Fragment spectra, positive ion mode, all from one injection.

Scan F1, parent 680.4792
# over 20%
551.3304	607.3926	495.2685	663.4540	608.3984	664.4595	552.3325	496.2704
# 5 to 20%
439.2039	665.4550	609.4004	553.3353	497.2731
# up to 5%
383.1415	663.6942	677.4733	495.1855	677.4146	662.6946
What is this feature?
[M+NH4]+ of C42H63O4P, probably Tris(2,4-di-tert-butylphenyl)phosphate, CC(C)(C)c1ccc(OP(=O)(Oc2ccc(C(C)(C)C)cc2C(C)(C)C)Oc2ccc(C(C)(C)C)cc2C(C)(C)C)c(C(C)(C)C)c1. Likely class: Organic phosphoric acids and derivatives. Elutes at 11.8 min.
Assigned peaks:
  m/z 664.4595 C42H65O4P+•
  m/z 663.4540 C42H64O4P+
  m/z 607.3926 C38H56O4P+
  m/z 551.3304 C34H48O4P+
  m/z 439.2039 C26H32O4P+
Chance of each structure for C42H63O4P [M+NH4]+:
  Tris(2,4-di-tert-butylphenyl)phosphate, CC(C)(C)c1ccc(OP(=O)(Oc2ccc(C(C)(C)C)cc2C(C)(C)C)Oc2ccc(C(C)(C)C)cc2C(C)(C)C)c(C(C)(C)C)c1, p=0.80
  something else, p=0.20

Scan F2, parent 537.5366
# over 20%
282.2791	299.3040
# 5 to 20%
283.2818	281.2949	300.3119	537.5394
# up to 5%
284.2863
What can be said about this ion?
[M+H]+ of C34H68N2O2; a weak lead is N-[2-(hexadecanoylamino)ethyl]hexadecanamide, CCCCCCCCCCCCCCCC(=O)NCCNC(=O)CCCCCCCCCCCCCCC or something close to it. Elutes at 12.0 min.
Assigned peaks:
  m/z 537.5394 C34H69N2O2+ precursor
  m/z 299.3040 C18H39N2O+
  m/z 282.2791 C18H36NO+
  m/z 281.2949 C18H37N2+
Chance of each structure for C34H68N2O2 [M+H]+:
  N-[2-(hexadecanoylamino)ethyl]hexadecanamide, CCCCCCCCCCCCCCCC(=O)NCCNC(=O)CCCCCCCCCCCCCCC, p=0.68
  something else, p=0.32

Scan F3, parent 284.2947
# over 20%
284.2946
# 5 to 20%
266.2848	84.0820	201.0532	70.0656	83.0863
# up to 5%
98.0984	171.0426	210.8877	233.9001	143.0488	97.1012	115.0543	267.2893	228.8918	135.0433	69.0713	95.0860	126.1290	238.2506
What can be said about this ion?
Likely formula C18H37NO ([M+H]+, ion C18H38NO+). Elutes at 9.9 min.

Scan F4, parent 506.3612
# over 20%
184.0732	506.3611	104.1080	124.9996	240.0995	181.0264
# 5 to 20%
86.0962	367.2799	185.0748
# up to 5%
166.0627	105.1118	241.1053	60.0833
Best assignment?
Tentatively the lipid LPC O-18:2 (C26H52NO6P, [M+H]+). Elutes at 7.4 min.
Assigned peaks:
  m/z 506.3611 C26H53NO6P+ precursor
  m/z 240.0995 C8H19NO5P+
  m/z 184.0732 C5H15NO4P+
  m/z 181.0264 C5H10O5P+
  m/z 166.0627 C5H13NO3P+
  m/z 124.9996 C2H6O4P+
  m/z 86.0962 C5H12N+

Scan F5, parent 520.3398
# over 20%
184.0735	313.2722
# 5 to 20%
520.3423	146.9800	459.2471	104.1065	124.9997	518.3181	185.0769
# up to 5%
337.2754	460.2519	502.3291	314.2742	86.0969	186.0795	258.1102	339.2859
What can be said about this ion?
Tentatively the lipid LPC 18:2 (C26H50NO7P, [M+H]+). Elutes at 6.9 min.
Assigned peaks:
  m/z 520.3423 C26H51NO7P+ precursor
  m/z 502.3291 C26H49NO6P+
  m/z 337.2754 C21H37O3+
  m/z 313.2722 C19H37O3+
  m/z 184.0735 C5H15NO4P+
  m/z 124.9997 C2H6O4P+
  m/z 104.1065 C5H14NO+

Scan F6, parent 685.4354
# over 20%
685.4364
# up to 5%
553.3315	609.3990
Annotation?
Best ion formula, uncertain: C42H63NaO4P+. Another ion of the same compound would help confirm this. Elutes at 11.8 min.

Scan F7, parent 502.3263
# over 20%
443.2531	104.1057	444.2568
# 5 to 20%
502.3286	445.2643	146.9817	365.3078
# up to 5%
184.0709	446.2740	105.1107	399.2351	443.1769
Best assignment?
Likely formula C24H50NO6P ([M+Na]+, ion C24H50NNaO6P+). Elutes at 7.2 min.
Assigned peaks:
  m/z 502.3286 C24H50NNaO6P+ precursor
  m/z 443.2531 C21H41NaO6P+
  m/z 146.9817 C2H5NaO4P+

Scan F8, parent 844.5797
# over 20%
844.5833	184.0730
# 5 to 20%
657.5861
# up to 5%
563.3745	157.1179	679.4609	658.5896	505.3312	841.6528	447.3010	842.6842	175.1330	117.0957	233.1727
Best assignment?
Best ion formula, uncertain: C47H84NNaO8P+. Another ion of the same compound would help confirm this. Elutes at 10.5 min.
Assigned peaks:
  m/z 844.5833 C47H84NNaO8P+ precursor
  m/z 563.3745 C32H54NO5P+•
  m/z 175.1330 C9H19O3+

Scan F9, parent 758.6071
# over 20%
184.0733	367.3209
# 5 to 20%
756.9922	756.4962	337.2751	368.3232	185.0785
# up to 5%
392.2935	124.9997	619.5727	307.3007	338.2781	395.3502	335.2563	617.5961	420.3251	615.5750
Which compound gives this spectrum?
Best ion formula, uncertain: C43H85NO7P+. Likely class: Glycerophospholipids. Elutes at 10.3 min.
Assigned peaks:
  m/z 367.3209 C23H43O3+
  m/z 337.2751 C21H37O3+
  m/z 184.0733 C5H15NO4P+

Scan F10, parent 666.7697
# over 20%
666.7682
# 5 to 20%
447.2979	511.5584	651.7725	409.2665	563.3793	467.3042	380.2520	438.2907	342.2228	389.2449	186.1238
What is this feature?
Likely inorganic or metal-containing ion. A better scan would help confirm this. Elutes at 11.7 min.

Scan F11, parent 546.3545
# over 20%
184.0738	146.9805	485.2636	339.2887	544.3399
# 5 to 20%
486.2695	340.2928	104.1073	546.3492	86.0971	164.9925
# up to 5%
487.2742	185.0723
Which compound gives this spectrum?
Likely formula C28H52NO7P ([M+H]+, ion C28H53NO7P+). Elutes at 7.1 min.

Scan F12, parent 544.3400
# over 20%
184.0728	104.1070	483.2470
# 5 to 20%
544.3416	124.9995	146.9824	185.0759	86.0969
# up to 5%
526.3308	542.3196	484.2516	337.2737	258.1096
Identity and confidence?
Probably LPC 20:4, C28H50NO7P, as [M+H]+. Elutes at 6.8 min.
Assigned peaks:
  m/z 544.3416 C28H51NO7P+ precursor
  m/z 526.3308 C28H49NO6P+
  m/z 184.0728 C5H15NO4P+
  m/z 124.9995 C2H6O4P+
  m/z 104.1070 C5H14NO+
  m/z 86.0969 C5H12N+

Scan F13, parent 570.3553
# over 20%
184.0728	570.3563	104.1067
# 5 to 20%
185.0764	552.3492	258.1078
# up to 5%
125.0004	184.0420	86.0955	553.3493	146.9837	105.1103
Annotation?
Probably LPC 22:5, C30H52NO7P, as [M+H]+. Elutes at 7.0 min.
Assigned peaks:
  m/z 570.3563 C30H53NO7P+ precursor
  m/z 184.0728 C5H15NO4P+
  m/z 125.0004 C2H6O4P+
  m/z 104.1067 C5H14NO+

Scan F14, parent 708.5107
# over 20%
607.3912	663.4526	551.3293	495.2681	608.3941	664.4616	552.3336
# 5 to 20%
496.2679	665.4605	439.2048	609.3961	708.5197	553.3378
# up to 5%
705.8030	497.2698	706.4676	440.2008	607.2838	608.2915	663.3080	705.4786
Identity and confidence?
Mass differences fit C2H7N to 663.4526. Ranked ion formulas (unconfirmed): C44H71NO4P+, score 0.14. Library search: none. Elutes at 11.8 min.

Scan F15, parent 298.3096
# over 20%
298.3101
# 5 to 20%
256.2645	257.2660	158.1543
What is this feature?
Likely formula C19H39NO ([M+H]+, ion C19H40NO+). Elutes at 9.3 min.
Assigned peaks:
  m/z 298.3101 C19H40NO+ precursor
  m/z 256.2645 C16H34NO+
  m/z 158.1543 C9H20NO+
Chance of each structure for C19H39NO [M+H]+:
  Hexadecanoic acid propylamide, CCCCCCCCCCCCCCCC(=O)NCCC, p=0.25
  Palmitoylisopropylamide, CCCCCCCCCCCCCCCC(=O)NC(C)C, p=0.09
  something else, p=0.66

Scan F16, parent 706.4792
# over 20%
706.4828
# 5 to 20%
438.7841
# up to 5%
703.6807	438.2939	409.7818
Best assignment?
Best ion formula, uncertain: C40H69NO7P+. A better scan would help confirm this. Elutes at 12.3 min.

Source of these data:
Source given for the study: food metagenome
MS platform: maXis
Study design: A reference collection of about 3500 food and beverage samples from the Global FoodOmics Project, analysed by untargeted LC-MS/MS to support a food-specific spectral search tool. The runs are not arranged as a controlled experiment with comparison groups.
Material: food and beverage
Method: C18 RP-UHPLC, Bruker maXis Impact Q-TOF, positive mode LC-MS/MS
Extract: ethanol
Title: Global Foodomics dataset 3500
Tags: food
